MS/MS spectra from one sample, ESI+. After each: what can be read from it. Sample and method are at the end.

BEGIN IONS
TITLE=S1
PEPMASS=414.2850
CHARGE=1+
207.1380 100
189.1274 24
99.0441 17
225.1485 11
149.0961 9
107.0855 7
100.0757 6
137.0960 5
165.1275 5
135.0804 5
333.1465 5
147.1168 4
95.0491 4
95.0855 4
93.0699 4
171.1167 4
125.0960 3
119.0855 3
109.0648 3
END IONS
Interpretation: Likely formula C22H36O6 ([M+NH4]+, ion C22H40NO6+). Confidence 0.87. tR 9.6 min.
Annotated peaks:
m/z 99.0441 C5H7O2+
m/z 107.0855 C8H11+
m/z 135.0804 C9H11O+
m/z 137.0960 C9H13O+
m/z 147.1168 C11H15+
m/z 149.0961 C10H13O+
m/z 165.1275 C11H17O+
m/z 189.1274 C13H17O+
m/z 207.1380 C13H19O2+
m/z 225.1485 C13H21O3+

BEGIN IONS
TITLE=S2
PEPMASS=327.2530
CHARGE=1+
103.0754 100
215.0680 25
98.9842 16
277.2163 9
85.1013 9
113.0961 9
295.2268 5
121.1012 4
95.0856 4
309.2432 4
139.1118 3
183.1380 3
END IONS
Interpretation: Likely formula C19H34O4 ([M+H]+, ion C19H35O4+). Confidence 0.81. tR 9.7 min.
Annotated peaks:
m/z 85.1013 C6H13+
m/z 95.0856 C7H11+
m/z 103.0754 C5H11O2+
m/z 113.0961 C7H13O+
m/z 121.1012 C9H13+
m/z 277.2163 C18H29O2+
m/z 295.2268 C18H31O3+

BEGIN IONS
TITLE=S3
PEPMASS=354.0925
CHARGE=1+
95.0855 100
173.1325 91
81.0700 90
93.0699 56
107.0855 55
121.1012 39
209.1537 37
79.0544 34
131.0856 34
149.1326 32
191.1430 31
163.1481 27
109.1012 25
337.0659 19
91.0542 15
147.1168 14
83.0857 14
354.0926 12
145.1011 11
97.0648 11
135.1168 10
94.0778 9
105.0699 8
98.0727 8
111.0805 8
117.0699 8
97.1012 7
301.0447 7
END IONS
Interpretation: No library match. Ranked ion formulas (unconfirmed): C17H21ClNO3S+ (score 0.44, explains 100%). Mass differences fit NH3 to 337.0659. Small ions: 149.1326 C11H17+, 147.1168 C11H15+, 145.1011 C11H13+, 135.1168 C10H15+, 131.0856 C10H11+, 121.1012 C9H13+, 117.0699 C9H9+, 111.0805 C7H11O+, 109.1012 C8H13+, 107.0855 C8H11+, 105.0699 C8H9+, 97.1012 C7H13+, 97.0648 C6H9O+, 95.0855 C7H11+, 93.0699 C7H9+, 91.0542 C7H7+, 83.0857 C6H11+, 81.0700 C6H9+, 79.0544 C6H7+. tR 9.7 min.

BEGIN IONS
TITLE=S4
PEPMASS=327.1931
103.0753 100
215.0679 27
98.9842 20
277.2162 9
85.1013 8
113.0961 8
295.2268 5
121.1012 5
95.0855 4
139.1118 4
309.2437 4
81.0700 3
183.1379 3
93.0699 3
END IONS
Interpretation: Best ion formula, uncertain: C14H32O6P+. Confidence 0.75. tR 9.7 min.
Annotated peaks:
m/z 85.1013 C6H13+
m/z 95.0855 C7H11+
m/z 98.9842 H4O4P+
m/z 103.0753 C5H11O2+
m/z 113.0961 C7H13O+
m/z 121.1012 C9H13+
m/z 215.0679 C6H16O6P+

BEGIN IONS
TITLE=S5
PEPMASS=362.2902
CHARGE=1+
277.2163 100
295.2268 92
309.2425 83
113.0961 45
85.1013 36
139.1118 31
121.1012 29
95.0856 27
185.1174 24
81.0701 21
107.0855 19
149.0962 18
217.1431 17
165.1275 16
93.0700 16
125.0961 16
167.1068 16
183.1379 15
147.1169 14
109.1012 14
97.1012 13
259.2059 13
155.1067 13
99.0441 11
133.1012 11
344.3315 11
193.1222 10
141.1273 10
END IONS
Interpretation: A weak lead: FA 18:1;O3 methyl ester, C19H36O5, [M+NH4]+. Confidence 0.56. tR 9.7 min.
Annotated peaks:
m/z 81.0701 C6H9+
m/z 85.1013 C6H13+
m/z 93.0700 C7H9+
m/z 95.0856 C7H11+
m/z 97.1012 C7H13+
m/z 99.0441 C5H7O2+
m/z 107.0855 C8H11+
m/z 109.1012 C8H13+
m/z 113.0961 C7H13O+
m/z 121.1012 C9H13+
m/z 125.0961 C8H13O+
m/z 133.1012 C10H13+
m/z 139.1118 C9H15O+
m/z 141.1273 C9H17O+
m/z 147.1169 C11H15+
m/z 149.0962 C10H13O+
m/z 155.1067 C9H15O2+
m/z 165.1275 C11H17O+
m/z 167.1068 C10H15O2+
m/z 183.1379 C11H19O2+
m/z 185.1174 C10H17O3+
m/z 193.1222 C12H17O2+
m/z 217.1431 C11H21O4+
m/z 259.2059 C18H27O+
m/z 277.2163 C18H29O2+
m/z 295.2268 C18H31O3+
m/z 309.2425 C19H33O3+

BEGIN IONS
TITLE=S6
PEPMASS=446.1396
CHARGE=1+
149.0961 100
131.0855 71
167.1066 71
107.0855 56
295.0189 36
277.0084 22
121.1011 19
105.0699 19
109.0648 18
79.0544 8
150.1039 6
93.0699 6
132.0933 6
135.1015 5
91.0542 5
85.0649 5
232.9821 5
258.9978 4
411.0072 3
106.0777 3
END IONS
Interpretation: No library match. No confident formula. Small ions: 167.1066 C10H15O2+, 149.0961 C10H13O+, 135.1015 C6H15O3+, 131.0855 C10H11+, 121.1011 C9H13+, 109.0648 C7H9O+, 107.0855 C8H11+, 105.0699 C8H9+, 93.0699 C7H9+, 91.0542 C7H7+, 85.0649 C5H9O+, 79.0544 C6H7+. tR 9.7 min.

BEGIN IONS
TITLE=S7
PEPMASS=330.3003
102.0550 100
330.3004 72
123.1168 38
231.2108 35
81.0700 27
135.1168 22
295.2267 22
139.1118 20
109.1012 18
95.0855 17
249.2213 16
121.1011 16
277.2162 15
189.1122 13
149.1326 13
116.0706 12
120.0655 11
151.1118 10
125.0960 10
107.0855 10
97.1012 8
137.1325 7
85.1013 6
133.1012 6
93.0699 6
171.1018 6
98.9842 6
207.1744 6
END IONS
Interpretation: Best ion formula, uncertain: C19H40NO3+. Confidence 0.52. tR 9.7 min.
Annotated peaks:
m/z 81.0700 C6H9+
m/z 85.1013 C6H13+
m/z 93.0699 C7H9+
m/z 95.0855 C7H11+
m/z 97.1012 C7H13+
m/z 102.0550 C4H8NO2+
m/z 107.0855 C8H11+
m/z 109.1012 C8H13+
m/z 116.0706 C5H10NO2+
m/z 120.0655 C4H10NO3+
m/z 121.1011 C9H13+
m/z 123.1168 C9H15+
m/z 125.0960 C8H13O+
m/z 133.1012 C10H13+
m/z 135.1168 C10H15+
m/z 137.1325 C10H17+
m/z 139.1118 C9H15O+
m/z 149.1326 C11H17+
m/z 151.1118 C10H15O+
m/z 171.1018 C9H15O3+
m/z 231.2108 C17H27+
m/z 249.2213 C17H29O+
m/z 330.3004 C19H40NO3+ precursor

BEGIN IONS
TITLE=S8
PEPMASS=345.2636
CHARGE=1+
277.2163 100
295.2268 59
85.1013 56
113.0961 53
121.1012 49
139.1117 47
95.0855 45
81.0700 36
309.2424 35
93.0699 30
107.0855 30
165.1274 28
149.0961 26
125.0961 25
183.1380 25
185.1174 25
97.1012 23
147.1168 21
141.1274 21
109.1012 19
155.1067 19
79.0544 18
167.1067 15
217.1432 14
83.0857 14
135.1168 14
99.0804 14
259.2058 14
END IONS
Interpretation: A weak lead: FA 18:1;O3 methyl ester, C19H36O5, [M+H]+. Confidence 0.54. tR 9.7 min.
Annotated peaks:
m/z 79.0544 C6H7+
m/z 81.0700 C6H9+
m/z 83.0857 C6H11+
m/z 85.1013 C6H13+
m/z 93.0699 C7H9+
m/z 95.0855 C7H11+
m/z 97.1012 C7H13+
m/z 99.0804 C6H11O+
m/z 107.0855 C8H11+
m/z 109.1012 C8H13+
m/z 113.0961 C7H13O+
m/z 121.1012 C9H13+
m/z 125.0961 C8H13O+
m/z 135.1168 C10H15+
m/z 139.1117 C9H15O+
m/z 141.1274 C9H17O+
m/z 147.1168 C11H15+
m/z 149.0961 C10H13O+
m/z 155.1067 C9H15O2+
m/z 165.1274 C11H17O+
m/z 167.1067 C10H15O2+
m/z 183.1380 C11H19O2+
m/z 185.1174 C10H17O3+
m/z 217.1432 C11H21O4+
m/z 259.2058 C18H27O+
m/z 277.2163 C18H29O2+
m/z 295.2268 C18H31O3+
m/z 309.2424 C19H33O3+

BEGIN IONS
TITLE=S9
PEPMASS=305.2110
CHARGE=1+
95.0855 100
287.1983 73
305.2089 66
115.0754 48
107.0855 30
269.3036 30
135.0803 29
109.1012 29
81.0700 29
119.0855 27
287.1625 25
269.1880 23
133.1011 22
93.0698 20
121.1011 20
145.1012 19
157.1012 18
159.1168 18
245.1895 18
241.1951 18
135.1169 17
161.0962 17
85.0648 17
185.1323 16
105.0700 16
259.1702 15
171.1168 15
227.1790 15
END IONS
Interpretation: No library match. No confident formula. Mass differences fit C2H6O to 259.1702, C2H4O2 to 245.1895, CH2O2 + H2O to 241.1951. Small ions: 171.1168 C13H15+, 159.1168 C12H15+, 157.1012 C12H13+, 145.1012 C11H13+, 135.1169 C10H15+, 135.0803 C9H11O+, 133.1011 C10H13+, 121.1011 C9H13+, 119.0855 C9H11+, 115.0754 C6H11O2+, 109.1012 C8H13+, 107.0855 C8H11+, 105.0700 C8H9+, 95.0855 C7H11+, 93.0698 C7H9+, 85.0648 C5H9O+, 81.0700 C6H9+. tR 9.6 min.

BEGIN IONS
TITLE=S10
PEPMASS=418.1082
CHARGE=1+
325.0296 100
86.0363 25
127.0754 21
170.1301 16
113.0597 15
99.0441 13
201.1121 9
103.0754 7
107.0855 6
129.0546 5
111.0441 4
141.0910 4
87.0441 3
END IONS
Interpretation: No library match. No confident formula. Small ions: 127.0754 C7H11O2+, 113.0597 C6H9O2+, 107.0855 C8H11+, 103.0754 C5H11O2+, 99.0441 C5H7O2+. tR 9.7 min.

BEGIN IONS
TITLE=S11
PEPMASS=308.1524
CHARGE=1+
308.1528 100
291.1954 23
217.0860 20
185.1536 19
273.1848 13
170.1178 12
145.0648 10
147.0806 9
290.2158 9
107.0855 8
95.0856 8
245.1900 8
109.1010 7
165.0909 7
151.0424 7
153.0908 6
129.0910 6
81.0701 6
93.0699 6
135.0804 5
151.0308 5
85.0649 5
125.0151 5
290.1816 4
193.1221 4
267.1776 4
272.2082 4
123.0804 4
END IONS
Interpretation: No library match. No confident formula. Small ions: 170.1178 C9H16NO2+, 135.0804 C9H11O+, 129.0910 C7H13O2+, 123.0804 C8H11O+, 109.1010 C8H13+, 107.0855 C8H11+, 95.0856 C7H11+, 93.0699 C7H9+, 85.0649 C5H9O+, 81.0701 C6H9+. tR 9.8 min.

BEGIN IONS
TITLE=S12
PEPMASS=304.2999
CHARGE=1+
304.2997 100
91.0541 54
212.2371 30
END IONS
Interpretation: [M]+ of C21H38N: Benzododecinium, CCCCCCCCCCCC[N+](C)(C)Cc1ccccc1, or an isomer much like it. Likely class: Benzene and substituted derivatives. Confidence 0.97. tR 9.8 min.
Annotated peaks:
m/z 91.0541 C7H7+
m/z 212.2371 C14H30N+
m/z 304.2997 C21H38N+ precursor
Structure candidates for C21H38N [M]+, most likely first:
97% Benzododecinium, CCCCCCCCCCCC[N+](C)(C)Cc1ccccc1
3% other

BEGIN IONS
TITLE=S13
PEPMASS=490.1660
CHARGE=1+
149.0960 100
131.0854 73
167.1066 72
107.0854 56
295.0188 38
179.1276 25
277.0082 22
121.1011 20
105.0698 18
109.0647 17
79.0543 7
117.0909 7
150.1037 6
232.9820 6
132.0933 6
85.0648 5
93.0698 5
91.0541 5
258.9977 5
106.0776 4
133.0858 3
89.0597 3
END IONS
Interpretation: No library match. No confident formula. Small ions: 149.0960 C10H13O+, 131.0854 C10H11+, 121.1011 C9H13+, 117.0909 C6H13O2+, 109.0647 C7H9O+, 107.0854 C8H11+, 105.0698 C8H9+, 93.0698 C7H9+, 91.0541 C7H7+, 85.0648 C5H9O+, 79.0543 C6H7+. tR 9.6 min.

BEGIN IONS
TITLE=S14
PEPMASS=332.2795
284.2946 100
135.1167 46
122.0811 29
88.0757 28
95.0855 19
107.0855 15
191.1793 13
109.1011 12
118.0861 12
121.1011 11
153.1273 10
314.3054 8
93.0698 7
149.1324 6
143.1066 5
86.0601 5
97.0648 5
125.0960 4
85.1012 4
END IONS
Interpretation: Best ion formula, uncertain: C18H38NO4+. Confidence 0.89. tR 9.7 min.
Annotated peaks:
m/z 85.1012 C6H13+
m/z 93.0698 C7H9+
m/z 95.0855 C7H11+
m/z 97.0648 C6H9O+
m/z 107.0855 C8H11+
m/z 109.1011 C8H13+
m/z 121.1011 C9H13+
m/z 125.0960 C8H13O+
m/z 135.1167 C10H15+
m/z 143.1066 C8H15O2+
m/z 149.1324 C11H17+
m/z 153.1273 C10H17O+

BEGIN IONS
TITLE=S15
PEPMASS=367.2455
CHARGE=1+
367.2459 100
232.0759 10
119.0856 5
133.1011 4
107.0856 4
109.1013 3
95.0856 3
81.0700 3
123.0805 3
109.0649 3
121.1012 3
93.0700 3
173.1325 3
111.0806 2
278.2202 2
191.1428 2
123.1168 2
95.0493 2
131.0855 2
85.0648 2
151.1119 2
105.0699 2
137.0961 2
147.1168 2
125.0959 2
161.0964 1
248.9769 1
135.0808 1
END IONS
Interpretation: Likely formula C19H36O5 ([M+Na]+, ion C19H36NaO5+). Another ion of the same compound would help confirm this. Confidence 0.90. tR 9.7 min.
Annotated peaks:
m/z 81.0700 C6H9+
m/z 85.0648 C5H9O+
m/z 93.0700 C7H9+
m/z 95.0493 C6H7O+
m/z 95.0856 C7H11+
m/z 105.0699 C8H9+
m/z 107.0856 C8H11+
m/z 109.0649 C7H9O+
m/z 109.1013 C8H13+
m/z 111.0806 C7H11O+
m/z 119.0856 C9H11+
m/z 121.1012 C9H13+
m/z 123.0805 C8H11O+
m/z 123.1168 C9H15+
m/z 125.0959 C8H13O+
m/z 131.0855 C10H11+
m/z 133.1011 C10H13+
m/z 135.0808 C9H11O+
m/z 137.0961 C9H13O+
m/z 147.1168 C11H15+
m/z 151.1119 C10H15O+
m/z 161.0964 C11H13O+
m/z 173.1325 C13H17+
m/z 191.1428 C13H19O+
m/z 367.2459 C19H36NaO5+ precursor

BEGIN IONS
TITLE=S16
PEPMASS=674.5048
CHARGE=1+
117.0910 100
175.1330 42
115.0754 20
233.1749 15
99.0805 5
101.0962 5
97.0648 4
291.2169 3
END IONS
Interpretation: Likely PPG (11), CC(O)COC(C)COC(C)COC(C)COC(C)COC(C)COC(C)COC(C)COC(C)COC(C)COC(C)CO (C33H68O12, [M+NH4]+). Confidence 0.71. tR 9.7 min.
Annotated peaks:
m/z 97.0648 C6H9O+
m/z 99.0805 C6H11O+
m/z 101.0962 C6H13O+
m/z 115.0754 C6H11O2+
m/z 117.0910 C6H13O2+
m/z 175.1330 C9H19O3+
m/z 233.1749 C12H25O4+
Structure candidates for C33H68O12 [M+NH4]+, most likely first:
71% PPG (11), CC(O)COC(C)COC(C)COC(C)COC(C)COC(C)COC(C)COC(C)COC(C)COC(C)COC(C)CO
29% other

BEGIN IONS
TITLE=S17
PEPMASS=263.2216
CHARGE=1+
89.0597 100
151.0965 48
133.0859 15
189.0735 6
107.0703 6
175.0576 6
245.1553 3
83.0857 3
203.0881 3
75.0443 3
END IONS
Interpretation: [M+H]+ of C14H30O4; a weak lead is 2-[2-(2-octoxyethoxy)ethoxy]ethanol, CCCCCCCCOCCOCCOCCO or something close to it. Likely class: Organooxygen compounds. Confidence 0.51. tR 9.6 min.
Annotated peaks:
m/z 107.0703 C4H11O3+
m/z 151.0965 C6H15O4+
Structure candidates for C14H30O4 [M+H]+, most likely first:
14% 2-[2-(2-octoxyethoxy)ethoxy]ethanol, CCCCCCCCOCCOCCOCCO
86% other

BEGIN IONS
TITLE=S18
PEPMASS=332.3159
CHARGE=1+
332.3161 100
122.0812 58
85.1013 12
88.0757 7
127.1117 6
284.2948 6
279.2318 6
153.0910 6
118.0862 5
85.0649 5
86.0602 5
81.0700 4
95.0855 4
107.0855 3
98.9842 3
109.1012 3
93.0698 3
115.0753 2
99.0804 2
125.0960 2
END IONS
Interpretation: Best ion formula, uncertain: C19H42NO3+. Confidence 0.67. tR 9.6 min.
Annotated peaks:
m/z 81.0700 C6H9+
m/z 85.0649 C5H9O+
m/z 85.1013 C6H13+
m/z 86.0602 C4H8NO+
m/z 88.0757 C4H10NO+
m/z 93.0698 C7H9+
m/z 95.0855 C7H11+
m/z 107.0855 C8H11+
m/z 109.1012 C8H13+
m/z 118.0862 C5H12NO2+
m/z 122.0812 C4H12NO3+
m/z 127.1117 C8H15O+
m/z 284.2948 C18H38NO+
m/z 332.3161 C19H42NO3+ precursor

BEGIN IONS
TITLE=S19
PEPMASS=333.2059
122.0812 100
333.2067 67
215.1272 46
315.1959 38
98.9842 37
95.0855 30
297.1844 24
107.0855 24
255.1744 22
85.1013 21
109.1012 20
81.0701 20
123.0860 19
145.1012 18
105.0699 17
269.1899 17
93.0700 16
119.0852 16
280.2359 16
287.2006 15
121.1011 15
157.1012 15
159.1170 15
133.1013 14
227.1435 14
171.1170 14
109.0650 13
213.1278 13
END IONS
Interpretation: Composition C20H29O4+; not identified further. Confidence 1.00. tR 9.6 min.
Annotated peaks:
m/z 81.0701 C6H9+
m/z 85.1013 C6H13+
m/z 93.0700 C7H9+
m/z 95.0855 C7H11+
m/z 105.0699 C8H9+
m/z 107.0855 C8H11+
m/z 109.0650 C7H9O+
m/z 109.1012 C8H13+
m/z 119.0852 C9H11+
m/z 121.1011 C9H13+
m/z 133.1013 C10H13+
m/z 145.1012 C11H13+
m/z 157.1012 C12H13+
m/z 159.1170 C12H15+
m/z 171.1170 C13H15+
m/z 213.1278 C15H17O+
m/z 215.1272 C11H19O4+
m/z 227.1435 C16H19O+
m/z 255.1744 C18H23O+
m/z 269.1899 C19H25O+
m/z 287.2006 C19H27O2+
m/z 297.1844 C20H25O2+
m/z 315.1959 C20H27O3+
m/z 333.2067 C20H29O4+ precursor

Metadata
Source given for the study: environmental samples
MS platform: Q Exactive
Study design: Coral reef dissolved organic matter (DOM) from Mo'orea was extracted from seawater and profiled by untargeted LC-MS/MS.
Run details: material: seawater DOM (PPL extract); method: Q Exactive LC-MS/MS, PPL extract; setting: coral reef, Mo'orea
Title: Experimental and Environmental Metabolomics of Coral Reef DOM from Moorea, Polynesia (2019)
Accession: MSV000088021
